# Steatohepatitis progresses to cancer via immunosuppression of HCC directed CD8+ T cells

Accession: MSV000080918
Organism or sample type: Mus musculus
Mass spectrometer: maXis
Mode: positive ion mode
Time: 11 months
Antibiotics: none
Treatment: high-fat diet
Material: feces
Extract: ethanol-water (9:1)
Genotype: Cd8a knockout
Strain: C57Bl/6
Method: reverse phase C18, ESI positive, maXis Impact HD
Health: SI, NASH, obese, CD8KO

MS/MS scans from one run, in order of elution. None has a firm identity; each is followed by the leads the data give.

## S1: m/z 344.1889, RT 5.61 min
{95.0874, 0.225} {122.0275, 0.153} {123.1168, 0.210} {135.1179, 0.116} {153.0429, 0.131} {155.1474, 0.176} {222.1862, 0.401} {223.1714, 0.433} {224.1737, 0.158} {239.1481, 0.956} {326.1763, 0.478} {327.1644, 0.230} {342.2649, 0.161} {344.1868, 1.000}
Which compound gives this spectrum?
Neutral losses: NH3 to 327.1644. Low-mass fragments fit 135.1179 C10H15+, 123.1168 C9H15+.

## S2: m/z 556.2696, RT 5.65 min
{119.0862, 0.065}(C9H11+) {130.0506, 0.116}(C5H8NO3+) {144.1052, 0.064} {162.0234, 0.316}(C5H8NO3S+) {179.0484, 0.220} {189.1630, 0.114} {233.0564, 0.105}(C11H9N2O4+) {308.0907, 0.075} {427.2243, 0.446}(C24H31N2O5+ (C2H11NO3S lost)) {428.2389, 0.113} {502.2922, 0.121} {504.3168, 0.098} {520.3103, 0.098} {556.2703, 1.000}(C26H42N3O8S+ precursor)
What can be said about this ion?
Best ion formula, uncertain: C26H42N3O8S+. Likely class: Carboxylic acids and derivatives. Confidence 0.53.

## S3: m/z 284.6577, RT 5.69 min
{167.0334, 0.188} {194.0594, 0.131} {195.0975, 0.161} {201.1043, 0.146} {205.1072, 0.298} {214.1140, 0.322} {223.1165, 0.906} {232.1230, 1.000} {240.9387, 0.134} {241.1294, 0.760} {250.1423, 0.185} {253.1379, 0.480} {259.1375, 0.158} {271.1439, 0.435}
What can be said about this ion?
Not annotated.

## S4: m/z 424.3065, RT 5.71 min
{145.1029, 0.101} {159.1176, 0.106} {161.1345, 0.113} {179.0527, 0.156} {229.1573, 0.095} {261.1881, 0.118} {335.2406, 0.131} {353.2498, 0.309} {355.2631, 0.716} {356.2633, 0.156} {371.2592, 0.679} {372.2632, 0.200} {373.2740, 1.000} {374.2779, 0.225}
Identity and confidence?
The ion is C24H42NO5+. This scan alone may not settle the call.

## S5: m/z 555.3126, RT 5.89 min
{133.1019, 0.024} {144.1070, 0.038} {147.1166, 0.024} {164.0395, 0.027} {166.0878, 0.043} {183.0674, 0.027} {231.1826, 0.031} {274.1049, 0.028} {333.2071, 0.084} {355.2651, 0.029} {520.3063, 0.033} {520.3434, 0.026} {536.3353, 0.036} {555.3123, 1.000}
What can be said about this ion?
Low-mass fragments fit 147.1166 C11H15+, 133.1019 C10H13+.

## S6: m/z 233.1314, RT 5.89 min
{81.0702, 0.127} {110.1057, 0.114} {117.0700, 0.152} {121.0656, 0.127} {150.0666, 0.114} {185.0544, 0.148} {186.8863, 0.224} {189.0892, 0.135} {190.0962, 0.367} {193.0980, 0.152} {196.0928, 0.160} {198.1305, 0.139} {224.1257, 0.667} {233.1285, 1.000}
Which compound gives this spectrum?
Low-mass fragments fit 117.0700 C9H9+, 81.0702 C6H9+.

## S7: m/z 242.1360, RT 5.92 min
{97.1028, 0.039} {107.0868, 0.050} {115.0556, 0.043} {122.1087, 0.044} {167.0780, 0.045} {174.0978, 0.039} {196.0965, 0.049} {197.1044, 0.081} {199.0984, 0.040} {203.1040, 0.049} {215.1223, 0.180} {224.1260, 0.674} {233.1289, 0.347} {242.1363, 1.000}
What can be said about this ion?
Neutral losses: H2O to 224.1260.

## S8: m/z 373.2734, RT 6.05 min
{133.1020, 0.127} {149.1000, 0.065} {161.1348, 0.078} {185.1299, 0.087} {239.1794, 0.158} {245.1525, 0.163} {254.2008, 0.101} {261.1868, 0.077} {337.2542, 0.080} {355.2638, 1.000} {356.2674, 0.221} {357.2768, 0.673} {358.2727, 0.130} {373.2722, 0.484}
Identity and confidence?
The ion is C24H37O3+.
